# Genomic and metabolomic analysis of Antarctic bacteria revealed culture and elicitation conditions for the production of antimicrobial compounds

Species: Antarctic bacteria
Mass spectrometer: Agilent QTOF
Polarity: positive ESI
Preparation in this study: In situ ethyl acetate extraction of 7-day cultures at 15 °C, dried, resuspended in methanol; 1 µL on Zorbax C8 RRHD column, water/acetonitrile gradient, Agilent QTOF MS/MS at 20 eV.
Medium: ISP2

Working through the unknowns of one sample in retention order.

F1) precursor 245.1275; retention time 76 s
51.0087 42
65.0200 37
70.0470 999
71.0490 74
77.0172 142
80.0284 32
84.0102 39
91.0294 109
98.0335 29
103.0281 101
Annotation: Ion formula probably C14H17N2O2+. A better scan would help confirm this. Much of the strong signal is not assigned to this ion.

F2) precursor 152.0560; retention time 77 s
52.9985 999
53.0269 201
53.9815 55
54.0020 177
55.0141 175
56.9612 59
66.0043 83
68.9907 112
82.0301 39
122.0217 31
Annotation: The ion is C5H6N5O+. A better scan would help confirm this. Much of the strong signal is not assigned to this ion.

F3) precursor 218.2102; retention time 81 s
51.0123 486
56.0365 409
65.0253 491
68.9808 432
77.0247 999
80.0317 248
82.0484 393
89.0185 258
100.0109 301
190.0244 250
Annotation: Ion formula probably C12H28NO2+. A better scan would help confirm this. Much of the strong signal is not assigned to this ion.

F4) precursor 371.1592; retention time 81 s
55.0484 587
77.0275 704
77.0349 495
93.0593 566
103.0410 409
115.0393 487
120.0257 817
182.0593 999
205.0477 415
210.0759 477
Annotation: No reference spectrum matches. No confident formula.

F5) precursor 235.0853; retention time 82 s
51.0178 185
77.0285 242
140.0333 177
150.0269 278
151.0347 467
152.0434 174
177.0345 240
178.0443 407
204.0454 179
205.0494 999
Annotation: The ion is C15H11N2O+. A better scan would help confirm this. Much of the strong signal is not assigned to this ion.

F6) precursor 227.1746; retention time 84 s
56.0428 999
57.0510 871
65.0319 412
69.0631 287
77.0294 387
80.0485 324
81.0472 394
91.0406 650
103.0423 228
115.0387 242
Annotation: Ion formula probably C12H23N2O2+. A better scan would help confirm this. Much of the strong signal is not assigned to this ion.

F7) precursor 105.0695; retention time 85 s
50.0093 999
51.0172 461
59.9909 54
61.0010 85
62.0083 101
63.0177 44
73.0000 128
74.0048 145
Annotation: The ion is C8H9+. Much of the strong signal is not assigned to this ion.

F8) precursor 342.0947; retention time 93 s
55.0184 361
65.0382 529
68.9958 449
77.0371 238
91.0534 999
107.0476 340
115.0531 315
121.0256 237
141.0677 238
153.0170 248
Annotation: Ion formula probably C18H16NO6+. (p = 0.85).
Peaks:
  m/z 55.0184 C3H3O+
  m/z 65.0382 C5H5+
  m/z 68.9958 C3HO2+
  m/z 77.0371 C6H5+
  m/z 91.0534 C7H7+
  m/z 107.0476 C7H7O+
  m/z 115.0531 C9H7+
  m/z 153.0170 C7H5O4+

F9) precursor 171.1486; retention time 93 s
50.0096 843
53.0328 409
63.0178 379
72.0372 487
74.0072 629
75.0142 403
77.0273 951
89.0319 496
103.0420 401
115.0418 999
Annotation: Ion formula probably C9H19N2O+. A better scan would help confirm this. Much of the strong signal is not assigned to this ion.

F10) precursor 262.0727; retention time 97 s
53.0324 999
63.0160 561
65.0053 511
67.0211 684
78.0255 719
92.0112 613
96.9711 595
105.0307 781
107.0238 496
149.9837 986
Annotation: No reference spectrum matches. No confident formula.

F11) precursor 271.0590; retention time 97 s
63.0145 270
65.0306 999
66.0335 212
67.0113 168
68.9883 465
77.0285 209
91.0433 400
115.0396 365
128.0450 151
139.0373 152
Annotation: The ion is C15H11O5+. A better scan would help confirm this. Much of the strong signal is not assigned to this ion.

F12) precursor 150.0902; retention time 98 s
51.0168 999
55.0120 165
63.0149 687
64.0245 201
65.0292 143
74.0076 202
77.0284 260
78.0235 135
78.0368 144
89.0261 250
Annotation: Ion formula probably C9H12NO+. A better scan would help confirm this. Much of the strong signal is not assigned to this ion.

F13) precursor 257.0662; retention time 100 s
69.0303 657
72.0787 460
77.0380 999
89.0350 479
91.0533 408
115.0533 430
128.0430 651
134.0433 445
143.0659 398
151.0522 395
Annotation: Ion formula probably C15H10N2NaO+. This ion alone may not settle the call.

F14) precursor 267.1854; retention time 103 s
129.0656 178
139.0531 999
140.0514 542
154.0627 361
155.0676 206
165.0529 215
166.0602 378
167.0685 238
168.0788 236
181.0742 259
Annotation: Likely calcium adduct ion: CaC14H29NO+. (p = 0.55)

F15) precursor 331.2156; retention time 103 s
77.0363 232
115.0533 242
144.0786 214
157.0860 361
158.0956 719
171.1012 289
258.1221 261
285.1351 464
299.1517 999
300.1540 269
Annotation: Ion formula probably C23H27N2+. A better scan would help confirm this. Much of the strong signal is not assigned to this ion.
